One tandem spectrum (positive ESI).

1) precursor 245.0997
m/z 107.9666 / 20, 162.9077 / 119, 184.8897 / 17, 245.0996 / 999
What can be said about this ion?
Tentative composition C9H18NaO6+. This ion alone may not settle the call. Elutes at 7.4 min.

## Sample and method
MS platform: Q Exactive
Preparation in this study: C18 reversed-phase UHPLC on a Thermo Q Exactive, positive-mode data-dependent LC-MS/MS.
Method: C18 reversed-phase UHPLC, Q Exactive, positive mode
Run type: standard
Material: standard mix
Study: EMP 500 Metabolomics
Accession: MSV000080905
